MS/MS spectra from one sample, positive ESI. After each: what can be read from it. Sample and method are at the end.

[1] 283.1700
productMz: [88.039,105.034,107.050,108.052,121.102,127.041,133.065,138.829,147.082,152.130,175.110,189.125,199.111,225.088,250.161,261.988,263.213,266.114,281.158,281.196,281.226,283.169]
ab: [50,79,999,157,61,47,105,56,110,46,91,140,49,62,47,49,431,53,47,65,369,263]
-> Composition C19H23O2+; not identified further. A better scan would help confirm this. Retention time: 208 s.

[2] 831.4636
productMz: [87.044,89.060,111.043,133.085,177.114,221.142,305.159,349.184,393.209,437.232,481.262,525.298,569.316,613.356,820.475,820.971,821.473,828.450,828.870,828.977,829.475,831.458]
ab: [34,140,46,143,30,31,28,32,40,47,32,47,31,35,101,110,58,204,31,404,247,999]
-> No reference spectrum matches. No confident formula. By mass alone: 89.060 C4H9O2+, 87.044 C4H7O2+. Possible markers: 89.060 (polyethylene glycol unit). Retention time: 209 s.

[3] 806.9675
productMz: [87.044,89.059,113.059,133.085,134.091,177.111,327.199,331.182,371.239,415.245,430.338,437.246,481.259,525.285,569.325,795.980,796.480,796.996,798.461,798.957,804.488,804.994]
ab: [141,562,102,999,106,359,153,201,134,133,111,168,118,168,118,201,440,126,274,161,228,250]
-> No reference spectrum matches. No confident formula. By mass alone: 89.059 C4H9O2+, 87.044 C4H7O2+. Possible markers: 89.059 (polyethylene glycol unit). Retention time: 209 s.

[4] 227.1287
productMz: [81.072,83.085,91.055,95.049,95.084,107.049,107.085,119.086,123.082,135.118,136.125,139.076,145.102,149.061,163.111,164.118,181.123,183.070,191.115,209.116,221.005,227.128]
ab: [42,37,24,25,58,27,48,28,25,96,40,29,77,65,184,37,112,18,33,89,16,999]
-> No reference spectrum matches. No confident formula. Neutral losses: CH2O2 to 181.123, CH2O2 + H2O to 163.111, C6H10O4 to 81.072. By mass alone: 163.111 C11H15O+, 107.085 C8H11+, 107.049 C7H7O+, 95.049 C6H7O+, 91.055 C7H7+, 83.085 C6H11+. Retention time: 211 s.

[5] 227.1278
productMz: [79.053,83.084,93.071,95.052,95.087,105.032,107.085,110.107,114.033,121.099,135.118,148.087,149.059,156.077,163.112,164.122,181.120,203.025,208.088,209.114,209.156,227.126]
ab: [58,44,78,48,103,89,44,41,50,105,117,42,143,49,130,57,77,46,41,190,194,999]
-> Composition C12H19O4+; not identified further. Retention time: 213 s.

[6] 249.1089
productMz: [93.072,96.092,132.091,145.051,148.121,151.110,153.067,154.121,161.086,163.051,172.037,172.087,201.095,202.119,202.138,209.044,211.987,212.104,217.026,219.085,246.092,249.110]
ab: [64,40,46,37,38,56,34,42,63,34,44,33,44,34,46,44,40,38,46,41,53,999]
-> Tentative composition C12H18NaO4+. A better scan would help confirm this. Retention time: 213 s.

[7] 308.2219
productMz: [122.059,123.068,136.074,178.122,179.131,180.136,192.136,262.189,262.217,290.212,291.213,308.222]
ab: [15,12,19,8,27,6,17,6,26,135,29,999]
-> C18H30NO3+; most likely C18H29NO3 as [M+H]+. No structure assigned. A better scan would help confirm this. Retention time: 214 s.
Structure candidates for C18H29NO3 [M+H]+, most likely first: O=C(O)CC1(CN2CC3(CCCCC3)CC2=O)CCCCC1: 34%; not listed: 66%
Assigned peaks: 308.222 = precursor; 290.212 = C18H28NO2+ (H2O lost); 262.217 = C17H28NO+ (CH2O2 lost); 179.131 = C11H17NO+•; 178.122 = C11H16NO+

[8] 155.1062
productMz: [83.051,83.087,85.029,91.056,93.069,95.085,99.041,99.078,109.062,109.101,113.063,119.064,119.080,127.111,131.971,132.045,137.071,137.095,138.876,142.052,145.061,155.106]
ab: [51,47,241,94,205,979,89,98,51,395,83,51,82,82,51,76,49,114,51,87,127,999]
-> C9H15O2+; most likely C9H14O2 as [M+H]+. No structure assigned. A better scan would help confirm this. Retention time: 215 s.
Structure candidates for C9H14O2 [M+H]+, most likely first: Octahydrocoumarin, trans-(-)-, O=C1CCC2CCCCC2O1: 30%; 5-pent-1-enyloxolan-2-one, CCCC=CC1CCC(=O)O1: 16%; 5-(3-methylbut-1-enyl)oxolan-2-one, CC(C)C=CC1CCC(=O)O1: 4%; 5-(2,2-dimethylcyclopropyl)oxolan-2-one, CC1(C)CC1C1CCC(=O)O1: 3%; not listed: 47%
Assigned peaks: 155.106 = precursor; 137.095 = C9H13O+ (H2O lost); 127.111 = C8H15O+ (CO lost); 109.101 = C8H13+ (CH2O2 lost); 95.085 = C7H11+ (C2H4O2 lost); 93.069 = C7H9+ (C2H6O2 lost); 85.029 = C4H5O2+ (C5H10 lost)

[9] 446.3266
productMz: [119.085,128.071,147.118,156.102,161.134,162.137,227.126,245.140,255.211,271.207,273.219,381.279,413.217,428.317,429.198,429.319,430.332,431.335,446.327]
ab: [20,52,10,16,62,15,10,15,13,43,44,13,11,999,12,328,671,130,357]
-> Composition C27H44NO4+; not identified further. Retention time: 216 s.

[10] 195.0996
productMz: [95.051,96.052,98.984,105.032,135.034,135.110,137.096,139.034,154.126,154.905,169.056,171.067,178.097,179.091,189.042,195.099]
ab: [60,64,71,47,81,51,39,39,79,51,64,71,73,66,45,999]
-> Tentative composition C9H16NaO3+. A better scan would help confirm this. Retention time: 216 s.

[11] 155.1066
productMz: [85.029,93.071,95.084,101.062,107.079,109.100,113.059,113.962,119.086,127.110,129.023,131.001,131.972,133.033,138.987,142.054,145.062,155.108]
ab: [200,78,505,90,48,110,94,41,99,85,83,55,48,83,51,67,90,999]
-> C9H15O2+; most likely C9H14O2 as [M+H]+. No structure assigned. Retention time: 217 s.
Structure candidates for C9H14O2 [M+H]+, most likely first: Godecke, O=C1CC2(CCCCC2)CO1: 12%; Octahydrocoumarin, trans-(-)-, O=C1CCC2CCCCC2O1: 11%; CC1CCC2CCC(=O)OC12: 5%; not listed: 72%
Assigned peaks: 155.108 = precursor; 113.059 = C6H9O2+ (C3H6 lost); 109.100 = C8H13+ (CH2O2 lost); 95.084 = C7H11+ (C2H4O2 lost); 85.029 = C4H5O2+ (C5H10 lost)

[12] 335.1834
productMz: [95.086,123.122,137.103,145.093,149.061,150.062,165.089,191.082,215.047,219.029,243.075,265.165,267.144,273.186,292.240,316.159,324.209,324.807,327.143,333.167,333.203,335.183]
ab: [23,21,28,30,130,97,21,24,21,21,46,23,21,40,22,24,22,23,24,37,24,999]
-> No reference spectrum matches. No confident formula. By mass alone: 95.086 C7H11+. Retention time: 218 s.

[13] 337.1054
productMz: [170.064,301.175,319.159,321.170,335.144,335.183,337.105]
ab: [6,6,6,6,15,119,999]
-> Tentative composition C18H18NaO5+. Possibly formed in the source. Retention time: 219 s.

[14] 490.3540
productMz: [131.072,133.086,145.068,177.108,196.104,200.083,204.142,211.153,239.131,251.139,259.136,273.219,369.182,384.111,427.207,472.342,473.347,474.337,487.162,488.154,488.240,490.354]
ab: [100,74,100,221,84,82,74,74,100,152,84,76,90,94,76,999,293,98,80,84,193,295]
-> Composition C29H48NO5+; not identified further. A better scan would help confirm this. Retention time: 219 s.

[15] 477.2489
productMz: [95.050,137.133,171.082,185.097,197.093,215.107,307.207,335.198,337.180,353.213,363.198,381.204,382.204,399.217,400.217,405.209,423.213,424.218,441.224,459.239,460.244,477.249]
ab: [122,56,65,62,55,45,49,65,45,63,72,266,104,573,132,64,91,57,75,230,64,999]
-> Tentative composition C26H37O8+. A better scan would help confirm this. Retention time: 220 s.

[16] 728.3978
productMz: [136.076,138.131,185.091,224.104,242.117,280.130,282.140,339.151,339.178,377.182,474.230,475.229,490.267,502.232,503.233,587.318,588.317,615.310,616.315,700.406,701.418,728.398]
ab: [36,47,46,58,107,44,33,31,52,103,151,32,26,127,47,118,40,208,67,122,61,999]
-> Tentative composition C36H54N7O9+. Retention time: 220 s.
Structure candidates for C36H53N7O9 [M+H]+, most likely first: CC(C)CC1NC(=O)C(Cc2ccc(O)cc2)NC(=O)CNC(=O)C(CO)NC(=O)C2CCCN2C(=O)C2CCCN2C(=O)C(CC(C)C)NC1=O: 14%; not listed: 86%
Assigned peaks: 728.398 = precursor; 587.318 = C29H43N6O7+; 475.229 = C22H31N6O6+; 474.230 = C18H32N7O8+; 377.182 = C18H25N4O5+; 339.151 = C11H23N4O8+; 280.130 = C14H14N7+; 242.117 = C15H16NO2+; 224.104 = C12H16O4+•; 185.091 = C6H11N5O2+•; 136.076 = C8H10NO+

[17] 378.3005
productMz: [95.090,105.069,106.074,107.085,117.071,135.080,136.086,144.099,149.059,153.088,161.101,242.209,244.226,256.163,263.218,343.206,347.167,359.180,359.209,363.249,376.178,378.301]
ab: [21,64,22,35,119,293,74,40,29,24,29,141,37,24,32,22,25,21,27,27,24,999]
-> Tentative composition C23H40NO3+. Retention time: 221 s.
Assigned peaks: 378.301 = precursor; 244.226 = C14H30NO2+; 149.059 = C9H9O2+; 135.080 = C9H11O+; 107.085 = C8H11+; 105.069 = C8H9+

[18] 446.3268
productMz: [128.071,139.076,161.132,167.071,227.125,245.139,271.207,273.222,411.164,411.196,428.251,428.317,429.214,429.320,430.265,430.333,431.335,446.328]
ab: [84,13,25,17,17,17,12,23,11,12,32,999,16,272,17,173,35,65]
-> Composition C27H44NO4+; not identified further. A better scan would help confirm this. Retention time: 221 s.
Assigned peaks: 446.328 = precursor; 428.317 = C27H42NO3+ (H2O lost); 128.071 = C6H10NO2+

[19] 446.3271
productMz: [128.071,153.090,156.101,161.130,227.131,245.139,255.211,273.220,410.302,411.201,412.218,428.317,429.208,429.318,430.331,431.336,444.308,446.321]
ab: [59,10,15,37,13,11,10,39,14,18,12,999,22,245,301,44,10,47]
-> Composition C27H44NO4+; not identified further. Retention time: 221 s.

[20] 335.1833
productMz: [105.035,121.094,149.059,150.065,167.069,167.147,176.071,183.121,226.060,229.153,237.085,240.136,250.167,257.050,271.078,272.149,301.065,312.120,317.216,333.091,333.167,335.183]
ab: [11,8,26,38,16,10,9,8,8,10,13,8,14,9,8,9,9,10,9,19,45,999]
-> Tentative composition C17H28NaO5+. Another ion of the same compound would help confirm this. Retention time: 222 s.

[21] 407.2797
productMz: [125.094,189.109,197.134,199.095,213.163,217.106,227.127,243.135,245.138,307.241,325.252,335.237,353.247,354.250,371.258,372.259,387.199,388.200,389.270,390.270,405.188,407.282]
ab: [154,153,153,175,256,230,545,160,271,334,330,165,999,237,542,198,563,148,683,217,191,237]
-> C24H39O5+; most likely C24H38O5 as [M+H]+. No structure assigned. Retention time: 225 s.
Assigned peaks: 407.282 = precursor; 371.258 = C24H35O3+ (2 H2O lost); 353.247 = C24H33O2+ (3 H2O lost); 335.237 = C24H31O+ (H8O4 lost); 325.252 = C23H33O+ (CH6O4 lost); 307.241 = C23H31+; 245.138 = C12H21O5+; 227.127 = C12H19O4+; 217.106 = C10H17O5+; 213.163 = C16H21+

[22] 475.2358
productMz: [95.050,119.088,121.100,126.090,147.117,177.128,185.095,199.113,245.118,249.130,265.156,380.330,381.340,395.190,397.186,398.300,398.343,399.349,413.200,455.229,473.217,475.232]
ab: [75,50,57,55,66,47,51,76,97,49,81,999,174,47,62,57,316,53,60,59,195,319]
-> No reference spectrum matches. No confident formula. By mass alone: 147.117 C11H15+, 121.100 C9H13+. Retention time: 226 s.

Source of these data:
Organism or sample type: Homo sapiens
Instrument: maXis
Material: feces
Project: Danone fermentation study
